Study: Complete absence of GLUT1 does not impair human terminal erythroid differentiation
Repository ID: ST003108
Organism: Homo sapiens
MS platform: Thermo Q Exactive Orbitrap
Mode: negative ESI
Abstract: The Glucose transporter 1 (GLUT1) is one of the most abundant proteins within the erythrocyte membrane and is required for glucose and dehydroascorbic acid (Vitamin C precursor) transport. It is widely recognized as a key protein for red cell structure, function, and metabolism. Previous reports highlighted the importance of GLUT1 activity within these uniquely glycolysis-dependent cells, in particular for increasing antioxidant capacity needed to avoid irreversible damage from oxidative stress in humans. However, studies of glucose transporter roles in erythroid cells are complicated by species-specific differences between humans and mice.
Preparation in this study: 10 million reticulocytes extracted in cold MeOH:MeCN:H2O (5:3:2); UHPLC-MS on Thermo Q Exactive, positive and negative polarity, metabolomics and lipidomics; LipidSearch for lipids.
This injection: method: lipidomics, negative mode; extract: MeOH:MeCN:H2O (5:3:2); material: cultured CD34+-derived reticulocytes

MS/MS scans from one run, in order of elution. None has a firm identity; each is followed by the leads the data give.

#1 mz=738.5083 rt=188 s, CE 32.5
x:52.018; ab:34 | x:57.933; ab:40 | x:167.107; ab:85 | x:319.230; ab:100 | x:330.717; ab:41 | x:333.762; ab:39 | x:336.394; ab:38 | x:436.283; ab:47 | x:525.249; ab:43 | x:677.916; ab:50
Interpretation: Tentatively the lipid PE O-36:5;O (C41H74NO8P, [M-H]-).

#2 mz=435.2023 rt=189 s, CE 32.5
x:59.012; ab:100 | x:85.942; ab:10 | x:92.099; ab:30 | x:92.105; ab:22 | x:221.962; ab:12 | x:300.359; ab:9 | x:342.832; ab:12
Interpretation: Ion formula probably C23H31O8-. Much of the strong signal is not assigned to this ion.

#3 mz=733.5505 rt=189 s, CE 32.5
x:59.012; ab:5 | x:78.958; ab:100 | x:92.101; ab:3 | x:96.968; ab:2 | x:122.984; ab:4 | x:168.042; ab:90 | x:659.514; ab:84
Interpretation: Composition C39H78N2O8P-; not identified further.

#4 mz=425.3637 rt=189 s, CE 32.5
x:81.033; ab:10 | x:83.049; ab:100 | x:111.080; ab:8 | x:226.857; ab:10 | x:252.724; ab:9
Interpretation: Ion C26H49O4-, likely [M-H]- of C26H50O4; structure open.

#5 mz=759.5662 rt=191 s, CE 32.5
x:59.012; ab:5 | x:78.958; ab:100 | x:122.984; ab:3 | x:168.042; ab:90; label:C4H11NO4P- | x:685.529; ab:78; label:C38H74N2O6P-
Interpretation: Composition C41H80N2O8P-; not identified further. Likely class: Sphingolipids.

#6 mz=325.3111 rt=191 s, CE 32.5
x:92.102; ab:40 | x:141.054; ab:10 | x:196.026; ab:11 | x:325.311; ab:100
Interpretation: Ion formula probably C21H41O2-.

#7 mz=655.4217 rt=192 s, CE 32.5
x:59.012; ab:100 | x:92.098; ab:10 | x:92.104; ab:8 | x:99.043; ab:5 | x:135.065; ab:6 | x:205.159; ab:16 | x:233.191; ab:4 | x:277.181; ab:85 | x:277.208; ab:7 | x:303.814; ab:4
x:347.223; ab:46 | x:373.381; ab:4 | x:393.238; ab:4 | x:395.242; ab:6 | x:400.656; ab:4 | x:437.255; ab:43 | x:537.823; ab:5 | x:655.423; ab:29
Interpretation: Composition C39H59O8-; not identified further.

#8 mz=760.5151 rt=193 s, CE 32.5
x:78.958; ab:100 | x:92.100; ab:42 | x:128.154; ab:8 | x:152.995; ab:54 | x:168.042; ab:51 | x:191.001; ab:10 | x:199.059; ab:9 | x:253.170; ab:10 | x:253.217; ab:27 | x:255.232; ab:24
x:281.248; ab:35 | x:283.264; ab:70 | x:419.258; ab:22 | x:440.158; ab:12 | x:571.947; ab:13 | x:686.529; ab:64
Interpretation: Ion formula probably C40H75NO10P-.
